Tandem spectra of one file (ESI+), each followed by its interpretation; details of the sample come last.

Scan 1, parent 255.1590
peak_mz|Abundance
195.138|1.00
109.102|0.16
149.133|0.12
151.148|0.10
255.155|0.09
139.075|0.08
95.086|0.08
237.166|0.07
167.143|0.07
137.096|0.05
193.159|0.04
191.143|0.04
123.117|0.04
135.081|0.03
C14H23O4+; most likely C14H22O4 as [M+H]+. No structure assigned. Eluted at 10.5 min.
Peak formulas, by exact mass: 95.086: C7H11+ (loss of C7H12O4) | 109.102: C8H13+ (loss of C6H10O4) | 137.096: C9H13O+ (loss of C5H10O3) | 139.075: C8H11O2+ (loss of C6H12O2) | 149.133: C11H17+ (loss of C3H6O4) | 151.148: C11H19+ (loss of C3H4O4) | 167.143: C11H19O+ (loss of C3H4O3) | 191.143: C13H19O+ (loss of CH2O2 + H2O) | 193.159: C13H21O+ (loss of CH2O3) | 195.138: C12H19O2+ (loss of C2H4O2)

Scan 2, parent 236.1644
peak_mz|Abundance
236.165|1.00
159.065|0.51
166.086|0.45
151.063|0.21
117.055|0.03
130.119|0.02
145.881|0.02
Ion formula probably C14H22NO2+. The call may need more than this one scan. Eluted at 10.6 min.
Peak formulas, by exact mass: 151.063: C8H9NO2+• | 166.086: C9H12NO2+ (loss of C5H10) | 236.165: C14H22NO2+ (precursor)
Candidates for C14H21NO2 [M+H]+, with the chance of each: Padimate A, CCCCCOC(=O)c1ccc(N(C)C)cc1 0.49 | not listed 0.51

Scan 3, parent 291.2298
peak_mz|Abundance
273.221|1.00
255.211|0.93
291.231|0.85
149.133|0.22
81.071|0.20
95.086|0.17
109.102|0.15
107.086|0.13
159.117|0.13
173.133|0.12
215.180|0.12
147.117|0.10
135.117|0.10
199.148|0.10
Composition C17H32NaO2+; not identified further. This ion alone may not settle the call. Eluted at 10.5 min.

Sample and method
Source given for the study: environmental samples
Instrument: Q Exactive
Study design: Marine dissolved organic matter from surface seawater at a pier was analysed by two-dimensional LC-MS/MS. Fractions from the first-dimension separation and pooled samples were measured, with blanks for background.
Material: seawater dissolved organic matter
Setting: surface seawater, pier
Method: acidic mobile phase
Project: 2D-DOM I
MassIVE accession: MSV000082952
